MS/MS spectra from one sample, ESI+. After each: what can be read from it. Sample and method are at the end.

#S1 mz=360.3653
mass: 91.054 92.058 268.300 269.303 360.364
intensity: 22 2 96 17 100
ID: [M]+ of C25H46N; a weak lead is Cetalkonium, CCCCCCCCCCCCCCCC[N+](C)(C)Cc1ccccc1 or something close to it. Likely class: Benzene and substituted derivatives. This scan alone may not settle the call. Observed at 8.9 min.
Chance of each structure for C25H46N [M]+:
54% Cetalkonium, CCCCCCCCCCCCCCCC[N+](C)(C)Cc1ccccc1
5% benzyl-(2-ethyltetradecyl)-dimethylazanium, CCCCCCCCCCCCC(CC)C[N+](C)(C)Cc1ccccc1
41% something else

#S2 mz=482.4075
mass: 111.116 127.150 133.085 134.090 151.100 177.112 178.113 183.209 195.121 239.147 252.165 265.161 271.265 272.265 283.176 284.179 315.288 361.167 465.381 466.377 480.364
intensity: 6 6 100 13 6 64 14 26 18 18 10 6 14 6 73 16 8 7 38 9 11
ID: C25H56NO7+; most likely C25H52O7 as [M+NH4]+. No structure assigned. Observed at 8.9 min.
Chance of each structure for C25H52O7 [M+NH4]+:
24% CCCCCCCCCCCCCOCCOCCOCCOCCOCCOCCO
8% CCCCCCCCCCCC(C)OCCOCCOCCOCCOCCOCCO (in silico)
68% something else

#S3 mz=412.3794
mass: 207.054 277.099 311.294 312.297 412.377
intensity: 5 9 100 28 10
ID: Ion formula probably C25H50NO3+. Observed at 9.2 min.

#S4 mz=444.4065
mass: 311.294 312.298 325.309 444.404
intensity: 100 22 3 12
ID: Ion formula probably C26H54NO4+. Observed at 9.2 min.
Chance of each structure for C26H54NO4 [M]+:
11% CCCCCCCCCCCCCCCCCC(=O)OCC[N+](C)(C)CCOCCO (in silico)
89% something else

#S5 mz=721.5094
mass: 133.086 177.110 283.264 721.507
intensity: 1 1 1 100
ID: C36H74NaO12+; most likely C36H74O12 as [M+Na]+. No structure assigned. Another ion of the same compound would help confirm this. Observed at 9.2 min.

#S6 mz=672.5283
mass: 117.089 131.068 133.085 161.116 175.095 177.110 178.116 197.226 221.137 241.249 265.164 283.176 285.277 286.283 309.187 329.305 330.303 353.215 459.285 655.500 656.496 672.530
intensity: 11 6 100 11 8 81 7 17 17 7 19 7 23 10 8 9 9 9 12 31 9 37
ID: Peaks explained: 655.500 C34H71O11+, 177.110 C8H17O4+, 133.085 C6H13O3+. [M+NH4]+ of C34H70O11; a weak lead is CCCCCCCCCCCCCCOCCOCCOCCOCCOCCOCCOCCOCCOCCOCCO or something close to it. Likely class: Organooxygen compounds. Observed at 9.3 min.
Chance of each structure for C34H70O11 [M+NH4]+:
51% CCCCCCCCCCCCCCOCCOCCOCCOCCOCCOCCOCCOCCOCCOCCO
49% something else

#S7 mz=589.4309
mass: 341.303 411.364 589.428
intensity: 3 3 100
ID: Ion formula probably C32H61O9+. This scan alone may not settle the call. Observed at 9.3 min.
Chance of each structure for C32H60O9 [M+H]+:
17% C=C(C)C(=O)OCCOCCOCCOCCOCCOCCOC(=O)CCCCCCCCCCCCCCC
83% something else

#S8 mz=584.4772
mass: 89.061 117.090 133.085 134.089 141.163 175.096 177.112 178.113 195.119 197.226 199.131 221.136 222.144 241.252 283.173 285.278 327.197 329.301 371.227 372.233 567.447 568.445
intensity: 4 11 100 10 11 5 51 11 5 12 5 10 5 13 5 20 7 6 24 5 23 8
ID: [M+NH4]+ of C30H62O9; a weak lead is CCCCCCCCCCCCCCOCCOCCOCCOCCOCCOCCOCCOCCO or something close to it. Likely class: Organooxygen compounds. Observed at 9.3 min.
Chance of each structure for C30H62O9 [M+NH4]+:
52% CCCCCCCCCCCCCCOCCOCCOCCOCCOCCOCCOCCOCCO
48% something else

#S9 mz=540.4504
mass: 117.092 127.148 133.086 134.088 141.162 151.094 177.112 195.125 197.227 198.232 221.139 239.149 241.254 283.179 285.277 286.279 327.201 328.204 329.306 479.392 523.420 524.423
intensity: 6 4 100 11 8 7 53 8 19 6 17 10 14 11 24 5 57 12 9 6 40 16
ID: C28H62NO8+; most likely C28H58O8 as [M+NH4]+. No structure assigned. Likely class: Organooxygen compounds. This scan alone may not settle the call. Observed at 9.4 min.
Chance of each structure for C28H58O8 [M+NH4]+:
36% CCCCCCCCCCCCCCOCCOCCOCCOCCOCCOCCOCCO
64% something else

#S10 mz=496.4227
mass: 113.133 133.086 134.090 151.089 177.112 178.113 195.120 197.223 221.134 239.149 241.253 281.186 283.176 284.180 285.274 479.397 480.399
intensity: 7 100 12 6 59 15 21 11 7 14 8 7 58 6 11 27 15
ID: C26H58NO7+; most likely C26H54O7 as [M+NH4]+. No structure assigned. This scan alone may not settle the call. Observed at 9.4 min.
Chance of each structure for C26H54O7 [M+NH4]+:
31% 3,6,9,12,15,18-Hexaoxadotriacontan-1-ol, CCCCCCCCCCCCCCOCCOCCOCCOCCOCCOCCO
5% CCCCCCCCCCCCC(C)OCCOCCOCCOCCOCCOCCO (in silico)
64% something else

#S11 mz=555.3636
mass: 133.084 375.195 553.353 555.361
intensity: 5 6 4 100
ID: Ion formula C32H52NaO6+; adduct and structure open. This scan alone may not settle the call. Observed at 9.4 min.

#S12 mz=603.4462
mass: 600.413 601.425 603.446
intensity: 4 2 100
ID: Ion formula probably C31H64NaO9+. This scan alone may not settle the call. Observed at 9.6 min.

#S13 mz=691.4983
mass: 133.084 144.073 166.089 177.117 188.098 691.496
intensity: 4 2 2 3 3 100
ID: Ion formula probably C35H72NaO11+. Another ion of the same compound would help confirm this. Observed at 9.7 min.

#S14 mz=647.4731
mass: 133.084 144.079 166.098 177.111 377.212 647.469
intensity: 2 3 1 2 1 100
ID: C33H68NaO10+; most likely C33H68O10 as [M+Na]+. No structure assigned. Another ion of the same compound would help confirm this. Observed at 9.7 min.

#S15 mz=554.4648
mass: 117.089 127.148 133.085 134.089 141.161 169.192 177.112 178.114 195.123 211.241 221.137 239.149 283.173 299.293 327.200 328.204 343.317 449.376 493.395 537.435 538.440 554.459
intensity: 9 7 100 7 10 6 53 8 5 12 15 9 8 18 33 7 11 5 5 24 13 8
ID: [M+NH4]+ of C29H60O8; a weak lead is CCCCCCCCCCCCCCCOCCOCCOCCOCCOCCOCCOCCO or something close to it. Likely class: Organooxygen compounds. Observed at 9.8 min.
Chance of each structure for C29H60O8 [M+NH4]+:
55% CCCCCCCCCCCCCCCOCCOCCOCCOCCOCCOCCOCCO
45% something else

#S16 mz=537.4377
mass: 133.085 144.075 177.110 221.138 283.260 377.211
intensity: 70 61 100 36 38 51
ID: Ion formula probably C29H61O8+. This scan alone may not settle the call. Observed at 9.9 min.
Chance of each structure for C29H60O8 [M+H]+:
28% CCCCCCCCCCCCCCCOCCOCCOCCOCCOCCOCCOCCO
3% CCCCCCCCCCCCCOCC(C)OCC(C)OCCOCCOCCOCCOCCO
69% something else

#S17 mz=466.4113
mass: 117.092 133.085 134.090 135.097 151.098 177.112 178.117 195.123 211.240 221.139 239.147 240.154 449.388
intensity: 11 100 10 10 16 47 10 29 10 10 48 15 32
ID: [M+NH4]+ of C25H52O6; a weak lead is CCCCCCCCCCCCCCCOCCOCCOCCOCCOCCO or something close to it. Likely class: Organooxygen compounds. Observed at 9.9 min.
Chance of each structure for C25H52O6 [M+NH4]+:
53% CCCCCCCCCCCCCCCOCCOCCOCCOCCOCCO
47% something else

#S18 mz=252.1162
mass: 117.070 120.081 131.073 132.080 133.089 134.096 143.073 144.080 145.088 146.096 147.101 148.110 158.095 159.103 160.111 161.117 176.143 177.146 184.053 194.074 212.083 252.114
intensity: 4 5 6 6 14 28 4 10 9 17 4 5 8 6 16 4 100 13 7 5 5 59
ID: Candidate ion formulas, none certain: C12H18N3OS+ 0.36. Observed at 14.2 min.

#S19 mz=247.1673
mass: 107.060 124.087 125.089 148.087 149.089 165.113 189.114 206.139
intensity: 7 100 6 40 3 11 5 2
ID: Ion formula probably C12H19N6+. Observed at 14.2 min.

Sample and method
Species named by the depositors: Homo sapiens
MS platform: maXis
Sample: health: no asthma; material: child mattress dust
Dataset: Mattress Dust
